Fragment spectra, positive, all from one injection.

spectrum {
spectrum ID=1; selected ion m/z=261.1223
107.049:1000 = C7H7O+
136.074:969 = C8H10NO+
155.080:383 = C7H11N2O2+
98.061:318 = C5H8NO+
70.065:292 = C4H8N+
154.076:242
108.056:234
91.055:164 = C7H7+
244.157:151
186.092:117 = C12H12NO+ (C2H5NO2 lost)
188.115:115
127.125:109
142.062:99
195.147:99
156.082:96
113.072:94 = C5H9N2O+
119.049:91 = C8H7O+
153.068:86 = C12H9+
}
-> Likely cyclo(tyrosyl-prolyl), O=C1NC(Cc2ccc(O)cc2)C(=O)N2CCCC12 or a close isomer (C14H16N2O3, [M+H]+). Likely class: Carboxylic acids and derivatives. Eluted at 2.0 min.
Structure candidates for C14H16N2O3 [M+H]+, most likely first: cyclo(tyrosyl-prolyl), O=C1NC(Cc2ccc(O)cc2)C(=O)N2CCCC12, p=84%; something else, p=16%

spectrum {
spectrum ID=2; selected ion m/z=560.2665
245.113:1000 = C10H17N2O5+
169.096:253 = C8H13N2O2+
217.133:132 = C13H17N2O+
141.102:120 = C7H13N2O+
246.116:115
316.163:108
392.177:91
120.082:79 = C8H10N+
298.150:56
170.099:38
70.064:33
393.184:28
560.262:22
}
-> Likely CC(N)C(=O)N1CCCC1C(=O)NC(Cc1ccccc1)C(=O)N1CCCC1C(=O)NC(CCC(=O)O)C(=O)O or a close isomer (C27H37N5O8, [M+H]+). Likely class: Polypeptides. Eluted at 2.4 min.
Structure candidates for C27H37N5O8 [M+H]+, most likely first: CC(N)C(=O)N1CCCC1C(=O)NC(Cc1ccccc1)C(=O)N1CCCC1C(=O)NC(CCC(=O)O)C(=O)O, p=77%; something else, p=23%

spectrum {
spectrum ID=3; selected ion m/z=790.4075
383.229:1000
229.153:663 = C11H21N2O3+
790.417:201 = precursor
233.123:198 = C8H17N4O4+
384.235:171
286.177:136
155.077:135
530.288:135
245.129:111 = C14H17N2O2+
120.080:101 = C8H10N+
408.195:97
261.118:86
70.064:76 = C4H8N+
337.221:76
390.192:75
217.127:74
302.152:66
230.155:58
}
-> Tentatively CCC(C)C(NC(=O)C1CCCN1C(=O)CNC(=O)C1CCCN1C(=O)C(Cc1ccccc1)NC(=O)C1CCCN1C(=O)C(N)Cc1ccc(O)cc1)C(=O)O or a related isomer (C41H55N7O9, [M+H]+). Eluted at 3.1 min.
Structure candidates for C41H55N7O9 [M+H]+, most likely first: CCC(C)C(NC(=O)C1CCCN1C(=O)CNC(=O)C1CCCN1C(=O)C(Cc1ccccc1)NC(=O)C1CCCN1C(=O)C(N)Cc1ccc(O)cc1)C(=O)O, p=66%; CC(C)CC(NC(=O)C1CCCN1C(=O)CNC(=O)C1CCCN1C(=O)C(Cc1ccccc1)NC(=O)C1CCCN1C(=O)C(N)Cc1ccc(O)cc1)C(=O)O (in silico), p=3%; something else, p=31%

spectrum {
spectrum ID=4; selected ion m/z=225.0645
179.060:1000 = C12H7N2+ (CH2O2 lost)
207.054:341 = C13H7N2O+ (H2O lost)
180.061:178
225.064:155 = precursor
152.047:125
208.057:98
197.069:77 = C12H9N2O+ (CO lost)
171.054:59 = C10H7N2O+ (C3H2O lost)
153.045:58
170.058:41 = C11H8NO+ (C2HNO lost)
}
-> Tentatively phenazine-1-carboxylic acid, O=C(O)c1cccc2nc3ccccc3nc12 (C13H8N2O2, [M+H]+). A better scan would help confirm this. Eluted at 3.5 min.
Structure candidates for C13H8N2O2 [M+H]+, most likely first: phenazine-1-carboxylic acid, O=C(O)c1cccc2nc3ccccc3nc12, p=55%; something else, p=45%

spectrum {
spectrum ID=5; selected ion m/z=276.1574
274.184:1000
175.061:634
159.068:324
188.070:160 = C11H10NO2+ (C5H12O lost)
273.202:119
186.091:113 = C12H12NO+ (C4H10O2 lost)
276.159:111 = precursor
160.066:101
147.066:76
162.054:74 = C9H8NO2+
158.056:70
172.077:63 = C11H10NO+
161.075:53
146.061:51 = C9H8NO+
173.081:48
202.088:43 = C12H12NO2+ (C4H10O lost)
176.064:42
189.072:40
}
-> Composition C16H22NO3+; not identified further. Likely class: Quinolines and derivatives. Eluted at 4.3 min.
Structure candidates, most likely first: 1-hydroxy-2-(7-hydroxyheptyl)quinolin-1-ium-4-ol, OCCCCCCCc1cc(O)c2ccccc2[n+]1O as [M+H]+, p=30%; 2-heptyl-1,3-dihydroxyquinolin-4-one, CCCCCCCc1c(O)c(=O)c2ccccc2n1O as [M+H]+, p=12%; 3-hydroxy-2-(7-hydroxyheptyl)-1H-quinolin-4-one, OCCCCCCCc1nc2ccccc2c(O)c1O as [M+H]+ (in silico), p=6%; something else, p=52%

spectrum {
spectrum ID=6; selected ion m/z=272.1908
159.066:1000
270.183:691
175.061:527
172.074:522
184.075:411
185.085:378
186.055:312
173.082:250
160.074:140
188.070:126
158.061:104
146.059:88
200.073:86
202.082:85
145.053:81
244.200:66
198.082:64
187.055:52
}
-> Reads as magnesium adduct ion (MgC13H27N3Na+). Eluted at 4.7 min.

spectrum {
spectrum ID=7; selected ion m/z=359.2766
153.126:1000 = C10H17O+
107.086:237 = C8H11+
135.117:231 = C10H15+
93.072:203 = C7H9+
171.141:157
83.086:150 = C6H11+
109.106:113
69.073:107
154.126:94
84.089:89
169.108:70
318.283:70
111.088:68
91.050:63
110.106:59
314.237:59
96.090:57
159.075:55
}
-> Ion formula probably C20H39O5+. A better scan would help confirm this. Eluted at 5.3 min.

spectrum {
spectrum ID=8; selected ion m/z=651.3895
171.137:1000 = C10H19O2+
153.128:753 = C10H17O+
189.151:138 = C10H21O3+
153.057:133
85.028:131 = C4H5O2+
154.129:116
135.117:114 = C10H15+
239.089:111 = C12H15O5+
275.101:101
111.115:99 = C8H15+
326.242:86
129.050:79
136.102:79
257.095:77 = C19H13O+
201.095:74
97.067:72
324.233:72
213.077:69 = C10H13O5+
}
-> Tentatively Rha-Rha-C10-C10, CCCCCCCC(CC(=O)O)OC(=O)CC(CCCCCCC)OC1OC(C)C(O)C(O)C1OC1OC(C)C(O)C(O)C1O or a related isomer (C32H58O13, [M+H]+). Likely class: Fatty Acyls. Eluted at 5.3 min.
Structure candidates for C32H58O13 [M+H]+, most likely first: Rha-Rha-C10-C10, CCCCCCCC(CC(=O)O)OC(=O)CC(CCCCCCC)OC1OC(C)C(O)C(O)C1OC1OC(C)C(O)C(O)C1O, p=58%; CCCCCCCC(CC(=O)O)OC(=O)CC(CCCCCCC)OC1OC(C)C(O)C(OC2OC(C)C(O)C(O)C2O)C1O, p=12%; something else, p=30%

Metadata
Organism: Pseudomonas aeruginosa
Mass spectrometer: microTOF LC
This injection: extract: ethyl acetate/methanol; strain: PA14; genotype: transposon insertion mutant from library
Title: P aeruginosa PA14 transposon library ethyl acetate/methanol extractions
